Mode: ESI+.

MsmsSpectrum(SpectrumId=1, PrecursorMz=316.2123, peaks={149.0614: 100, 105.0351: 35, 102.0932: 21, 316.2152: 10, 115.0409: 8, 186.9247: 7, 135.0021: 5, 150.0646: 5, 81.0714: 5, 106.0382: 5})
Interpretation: Tentatively the lipid CAR 9:1;O (C16H29NO5, [M+H]+). This scan alone may not settle the call. (p = 0.58). Observed at 2.4 min.
Peak assignments: m/z 81.0714 C6H9+; m/z 102.0932 C5H12NO+; m/z 105.0351 C7H5O+; m/z 115.0409 C5H7O3+; m/z 149.0614 C9H9O2+; m/z 316.2152 C16H30NO5+ precursor

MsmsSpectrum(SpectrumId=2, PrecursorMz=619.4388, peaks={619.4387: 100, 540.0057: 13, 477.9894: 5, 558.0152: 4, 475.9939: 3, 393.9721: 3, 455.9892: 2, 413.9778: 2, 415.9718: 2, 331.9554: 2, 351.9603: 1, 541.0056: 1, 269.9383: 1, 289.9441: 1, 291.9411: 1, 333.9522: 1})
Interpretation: Ion formula probably C31H64NaO10+. This ion alone may not settle the call. Observed at 7.3 min.

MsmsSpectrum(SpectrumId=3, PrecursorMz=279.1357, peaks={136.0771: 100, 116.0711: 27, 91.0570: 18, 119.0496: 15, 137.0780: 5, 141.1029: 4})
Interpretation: Likely tyrosyl-proline, NC(Cc1ccc(O)cc1)C(=O)N1CCCC1C(=O)O or a close isomer (C14H18N2O4, [M+H]+). Class: Carboxylic acids and derivatives. (p = 0.77). Observed at 0.7 min.
Candidates for C14H18N2O4 [M+H]+, with the chance of each: tyrosyl-proline, NC(Cc1ccc(O)cc1)C(=O)N1CCCC1C(=O)O, p=0.77; none of these, p=0.23
Peak assignments: m/z 116.0711 C5H10NO2+; m/z 119.0496 C8H7O+; m/z 136.0771 C8H10NO+; m/z 141.1029 C7H13N2O+

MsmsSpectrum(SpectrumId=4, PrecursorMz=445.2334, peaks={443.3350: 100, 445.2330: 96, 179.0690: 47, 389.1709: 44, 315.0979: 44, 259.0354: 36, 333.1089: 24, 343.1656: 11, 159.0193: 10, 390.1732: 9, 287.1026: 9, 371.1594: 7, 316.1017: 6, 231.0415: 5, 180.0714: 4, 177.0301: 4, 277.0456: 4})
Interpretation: Ion formula probably C20H39NaO7P+. (p = 0.90). Observed at 7.5 min.
Peak assignments: m/z 159.0193 C4H9NaO3P+; m/z 177.0301 C4H11NaO4P+; m/z 179.0690 C8H12NaO3+; m/z 259.0354 C8H13NaO6P+; m/z 277.0456 C8H15NaO7P+; m/z 287.1026 C11H21NaO5P+; m/z 315.0979 C12H21NaO6P+; m/z 333.1089 C12H23NaO7P+; m/z 371.1594 C16H29NaO6P+ (loss of C4H10O); m/z 389.1709 C16H31NaO7P+ (loss of C4H8); m/z 445.2330 C20H39NaO7P+ precursor

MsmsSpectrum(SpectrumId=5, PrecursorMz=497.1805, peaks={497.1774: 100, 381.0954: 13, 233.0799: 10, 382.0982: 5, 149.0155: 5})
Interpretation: Ion C25H30NaO9+, likely [M+Na]+ of C25H30O9; structure open. Class: Benzene and substituted derivatives. This scan alone may not settle the call. (p = 0.86). Observed at 5.6 min.
Peak assignments: m/z 381.0954 C19H18NaO7+; m/z 497.1774 C25H30NaO9+ precursor

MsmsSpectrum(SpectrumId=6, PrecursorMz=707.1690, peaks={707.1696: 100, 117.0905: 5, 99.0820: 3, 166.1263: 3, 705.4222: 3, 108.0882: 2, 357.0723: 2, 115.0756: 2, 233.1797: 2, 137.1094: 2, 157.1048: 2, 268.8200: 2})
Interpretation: Likely siloxane background ion. This scan alone may not settle the call. (p = 0.93). Observed at 9.6 min.

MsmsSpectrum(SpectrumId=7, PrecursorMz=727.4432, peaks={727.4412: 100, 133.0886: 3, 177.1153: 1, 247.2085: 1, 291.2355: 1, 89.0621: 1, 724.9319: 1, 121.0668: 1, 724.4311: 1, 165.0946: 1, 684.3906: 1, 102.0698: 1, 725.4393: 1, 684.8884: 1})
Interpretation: Low-mass fragments fit 89.0621 C4H9O2+. Possible markers: 89.0621 (polyethylene glycol unit). Candidate ion formulas, none certain: C42H63O10+ (80% of fragment height). Observed at 7.0 min.

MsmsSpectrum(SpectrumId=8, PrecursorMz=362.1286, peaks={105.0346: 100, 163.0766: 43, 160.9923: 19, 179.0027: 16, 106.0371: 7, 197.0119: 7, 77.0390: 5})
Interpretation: Candidate ion formulas, none certain: C18H21ClN3O3+ (89% of fragment height). Observed at 6.6 min.

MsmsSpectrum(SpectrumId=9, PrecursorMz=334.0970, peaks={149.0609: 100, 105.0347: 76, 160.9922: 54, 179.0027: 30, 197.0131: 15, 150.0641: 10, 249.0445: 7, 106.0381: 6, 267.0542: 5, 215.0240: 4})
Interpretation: No annotation. Observed at 6.1 min.

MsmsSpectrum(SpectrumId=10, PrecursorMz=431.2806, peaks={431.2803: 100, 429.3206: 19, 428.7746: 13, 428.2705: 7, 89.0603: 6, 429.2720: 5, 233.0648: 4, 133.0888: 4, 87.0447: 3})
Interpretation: Low-mass fragments fit 89.0603 C4H9O2+, 87.0447 C4H7O2+. Possible markers: 89.0603 (polyethylene glycol unit). Observed at 7.3 min.

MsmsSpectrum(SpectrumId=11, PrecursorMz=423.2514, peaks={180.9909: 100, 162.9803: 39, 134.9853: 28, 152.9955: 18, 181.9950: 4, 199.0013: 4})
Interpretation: [M+H]+ of C20H39O7P; best candidate, uncertain: dibutyl 2-dibutoxyphosphorylbutanedioate, CCCCOC(=O)CC(C(=O)OCCCC)P(=O)(OCCCC)OCCCC. Class: Organic phosphonic acids and derivatives. (p = 0.64). Observed at 7.6 min.
Candidates for C20H39O7P [M+H]+, with the chance of each: dibutyl 2-dibutoxyphosphorylbutanedioate, CCCCOC(=O)CC(C(=O)OCCCC)P(=O)(OCCCC)OCCCC, p=0.64; none of these, p=0.36
Peak assignments: m/z 134.9853 C3H4O4P+; m/z 152.9955 C3H6O5P+; m/z 162.9803 C4H4O5P+; m/z 180.9909 C4H6O6P+; m/z 199.0013 C4H8O7P+

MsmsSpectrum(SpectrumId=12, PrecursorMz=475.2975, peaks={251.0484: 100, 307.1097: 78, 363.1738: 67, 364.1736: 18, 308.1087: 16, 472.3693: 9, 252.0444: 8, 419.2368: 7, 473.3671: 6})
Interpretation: [M+H]+ of C28H43O4P; best candidate, uncertain: bis(2,4-ditert-butylphenyl) hydrogen phosphate, CC(C)(C)c1ccc(OP(=O)(O)Oc2ccc(C(C)(C)C)cc2C(C)(C)C)c(C(C)(C)C)c1. Class: Organic phosphoric acids and derivatives. (p = 0.57). Observed at 8.0 min.
Candidates for C28H43O4P [M+H]+, with the chance of each: bis(2,4-ditert-butylphenyl) hydrogen phosphate, CC(C)(C)c1ccc(OP(=O)(O)Oc2ccc(C(C)(C)C)cc2C(C)(C)C)c(C(C)(C)C)c1, p=0.57; none of these, p=0.43
Peak assignments: m/z 307.1097 C16H20O4P+; m/z 363.1738 C20H28O4P+; m/z 419.2368 C24H36O4P+ (loss of C4H8)

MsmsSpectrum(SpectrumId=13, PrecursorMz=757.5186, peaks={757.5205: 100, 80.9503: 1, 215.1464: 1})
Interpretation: Ion formula probably C43H75NaO7P+. This ion alone may not settle the call. Observed at 9.5 min.

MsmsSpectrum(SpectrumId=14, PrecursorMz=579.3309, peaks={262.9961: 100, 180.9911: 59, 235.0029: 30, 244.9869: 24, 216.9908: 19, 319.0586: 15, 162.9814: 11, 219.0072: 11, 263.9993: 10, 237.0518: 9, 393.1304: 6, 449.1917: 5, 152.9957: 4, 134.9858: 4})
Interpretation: Ion formula probably C28H52O10P+. (p = 0.67). Observed at 8.3 min.
Peak assignments: m/z 134.9858 C3H4O4P+; m/z 152.9957 C3H6O5P+; m/z 162.9814 C4H4O5P+; m/z 180.9911 C4H6O6P+; m/z 216.9908 C7H6O6P+; m/z 237.0518 C8H14O6P+; m/z 244.9869 C8H6O7P+; m/z 262.9961 C8H8O8P+; m/z 393.1304 C16H26O9P+; m/z 449.1917 C20H34O9P+

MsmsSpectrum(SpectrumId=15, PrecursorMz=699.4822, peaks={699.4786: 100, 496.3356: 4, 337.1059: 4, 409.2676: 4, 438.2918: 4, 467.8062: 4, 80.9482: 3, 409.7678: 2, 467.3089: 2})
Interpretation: Ion formula probably C38H69NO8P+. The selected precursor is its M+1 isotope peak. Observed at 9.0 min.

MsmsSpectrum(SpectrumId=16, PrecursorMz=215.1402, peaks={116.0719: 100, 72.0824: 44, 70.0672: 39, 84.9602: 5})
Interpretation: Likely Valylproline, CC(C)C(N)C(=O)N1CCCC1C(=O)O or a close isomer (C10H18N2O3, [M+H]+). Class: Carboxylic acids and derivatives. (p = 0.76). Observed at 0.5 min.
Candidates for C10H18N2O3 [M+H]+, with the chance of each: Valylproline, CC(C)C(N)C(=O)N1CCCC1C(=O)O, p=0.76; none of these, p=0.24
Peak assignments: m/z 70.0672 C4H8N+; m/z 72.0824 C4H10N+; m/z 116.0719 C5H10NO2+ (loss of C5H9NO)

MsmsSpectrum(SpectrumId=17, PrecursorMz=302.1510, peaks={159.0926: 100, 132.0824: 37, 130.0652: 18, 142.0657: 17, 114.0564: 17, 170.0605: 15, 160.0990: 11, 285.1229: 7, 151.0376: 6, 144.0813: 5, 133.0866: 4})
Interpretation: Likely trp-pro, NC(Cc1c[nH]c2ccccc12)C(=O)N1CCCC1C(=O)O or a close isomer (C16H19N3O3, [M+H]+). Class: Carboxylic acids and derivatives. (p = 0.84). Observed at 2.9 min.
Candidates for C16H19N3O3 [M+H]+, with the chance of each: trp-pro, NC(Cc1c[nH]c2ccccc12)C(=O)N1CCCC1C(=O)O, p=0.84; none of these, p=0.16
Peak assignments: m/z 114.0564 C5H8NO2+; m/z 130.0652 C9H8N+; m/z 132.0824 C9H10N+; m/z 142.0657 C10H8N+; m/z 144.0813 C10H10N+; m/z 159.0926 C10H11N2+; m/z 160.0990 C7H14NO3+; m/z 170.0605 C11H8NO+; m/z 285.1229 C16H17N2O3+ (loss of NH3)

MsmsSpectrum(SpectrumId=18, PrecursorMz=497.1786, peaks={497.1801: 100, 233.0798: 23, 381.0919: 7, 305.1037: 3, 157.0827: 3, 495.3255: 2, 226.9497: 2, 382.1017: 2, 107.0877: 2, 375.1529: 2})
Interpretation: Ion C25H30NaO9+, likely [M+Na]+ of C25H30O9; structure open. Class: Benzene and substituted derivatives. (p = 0.89). Observed at 5.7 min.
Peak assignments: m/z 107.0877 C8H11+; m/z 497.1801 C25H30NaO9+ precursor

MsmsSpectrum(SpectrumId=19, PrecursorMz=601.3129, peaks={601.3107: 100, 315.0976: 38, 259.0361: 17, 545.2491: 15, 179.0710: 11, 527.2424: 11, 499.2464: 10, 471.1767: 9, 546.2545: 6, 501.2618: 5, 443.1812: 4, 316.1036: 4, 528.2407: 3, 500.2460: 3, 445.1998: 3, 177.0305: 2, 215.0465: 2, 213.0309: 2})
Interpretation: Ion C28H51NaO10P+, likely [M+Na]+ of C28H51O10P; structure open. (p = 0.84). Observed at 8.3 min.
Peak assignments: m/z 443.1812 C19H33NaO8P+; m/z 471.1767 C20H33NaO9P+; m/z 527.2424 C24H41NaO9P+ (loss of C4H10O); m/z 545.2491 C24H43NaO10P+ (loss of C4H8); m/z 601.3107 C28H51NaO10P+ precursor

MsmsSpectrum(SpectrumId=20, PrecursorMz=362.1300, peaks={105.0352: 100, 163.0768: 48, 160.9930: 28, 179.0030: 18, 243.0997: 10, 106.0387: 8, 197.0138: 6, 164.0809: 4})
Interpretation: No annotation. Observed at 6.8 min.

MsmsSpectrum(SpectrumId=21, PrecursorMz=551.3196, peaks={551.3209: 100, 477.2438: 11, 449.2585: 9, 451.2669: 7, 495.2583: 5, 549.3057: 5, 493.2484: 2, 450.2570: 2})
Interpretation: Losses from the precursor: C4H8 to 495.2583. Candidate ion formulas, none certain: C28H48NaO9+ (100% of fragment height). Observed at 8.5 min.

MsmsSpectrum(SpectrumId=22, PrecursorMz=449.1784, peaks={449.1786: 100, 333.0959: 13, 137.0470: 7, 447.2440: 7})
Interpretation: Ion formula probably C21H30NaO9+. This scan alone may not settle the call. (p = 0.70). Observed at 5.1 min.
Peak assignments: m/z 137.0470 C4H9O5+; m/z 333.0959 C15H18NaO7+; m/z 449.1786 C21H30NaO9+ precursor

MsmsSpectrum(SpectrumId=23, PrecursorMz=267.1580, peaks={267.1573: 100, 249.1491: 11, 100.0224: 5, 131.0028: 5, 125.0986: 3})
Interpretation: Tentatively Brassylic acid, O=C(O)CCCCCCCCCCCC(=O)O or a related isomer (C13H24O4, [M+Na]+). This scan alone may not settle the call. (p = 0.51). Observed at 3.5 min.
Candidates for C13H24O4 [M+Na]+, with the chance of each: Brassylic acid, O=C(O)CCCCCCCCCCCC(=O)O, p=0.36; 7-Megastigmene-3,5,6,9-tetraol, CC(O)C=CC1(O)C(C)(C)CC(O)CC1(C)O, p=0.03; none of these, p=0.61
Peak assignments: m/z 125.0986 C8H13O+; m/z 249.1491 C13H22NaO3+ (loss of H2O); m/z 267.1573 C13H24NaO4+ precursor

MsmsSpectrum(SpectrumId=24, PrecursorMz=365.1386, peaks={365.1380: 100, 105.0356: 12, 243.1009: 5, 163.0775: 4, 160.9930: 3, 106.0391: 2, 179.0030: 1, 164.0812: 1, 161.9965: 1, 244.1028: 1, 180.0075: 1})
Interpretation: [M+Na]+ of C20H22O5; best candidate, uncertain: Di(propylene glycol) dibenzoate, CC(COCC(C)OC(=O)c1ccccc1)OC(=O)c1ccccc1. Class: Benzene and substituted derivatives. (p = 0.53). Observed at 6.8 min.
Candidates for C20H22O5 [M+Na]+, with the chance of each: Di(propylene glycol) dibenzoate, CC(COCC(C)OC(=O)c1ccccc1)OC(=O)c1ccccc1, p=0.53; 2-(2-benzoyloxypropoxy)propyl benzoate, CC(COC(=O)c1ccccc1)OCC(C)OC(=O)c1ccccc1, p=0.16; 2-(1-benzoyloxypropan-2-yloxy)propyl benzoate, CC(COC(=O)c1ccccc1)OC(C)COC(=O)c1ccccc1, p=0.07; none of these, p=0.24
Peak assignments: m/z 105.0356 C7H5O+; m/z 163.0775 C10H11O2+; m/z 365.1380 C20H22NaO5+ precursor

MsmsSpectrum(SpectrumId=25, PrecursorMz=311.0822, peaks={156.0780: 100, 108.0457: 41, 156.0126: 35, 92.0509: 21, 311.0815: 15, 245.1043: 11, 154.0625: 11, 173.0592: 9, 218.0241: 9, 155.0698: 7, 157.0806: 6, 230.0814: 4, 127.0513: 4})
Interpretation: [M+H]+ of C12H14N4O4S, probably Sulfadimethoxine, COc1cc(NS(=O)(=O)c2ccc(N)cc2)nc(OC)n1. Class: Benzene and substituted derivatives. (p = 0.79). Observed at 3.9 min.
Candidates for C12H14N4O4S [M+H]+, with the chance of each: Sulfadimethoxine, COc1cc(NS(=O)(=O)c2ccc(N)cc2)nc(OC)n1, p=0.79; sulphamoprine, COc1cc(OC)nc(NS(=O)(=O)c2ccc(N)cc2)n1, p=0.09; Sulfadoxine, COc1ncnc(NS(=O)(=O)c2ccc(N)cc2)c1OC, p=0.05; none of these, p=0.07
Peak assignments: m/z 92.0509 C6H6N+; m/z 108.0457 C6H6NO+; m/z 127.0513 C5H7N2O2+; m/z 154.0625 C6H8N3O2+; m/z 156.0126 C6H6NO2S+; m/z 156.0780 C6H10N3O2+; m/z 218.0241 C6H8N3O4S+ (loss of C6H7N); m/z 245.1043 C12H13N4O2+ (loss of H2O2S); m/z 311.0815 C12H15N4O4S+ precursor

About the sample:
Organism or sample type: Homo sapiens
Instrument: maXis
Sample metadata: material: vaginal swab; clinical group: pregnant; treatment: before probiotic supplement; method: C18 RP-UHPLC, positive, Bruker maXis Impact
Dataset: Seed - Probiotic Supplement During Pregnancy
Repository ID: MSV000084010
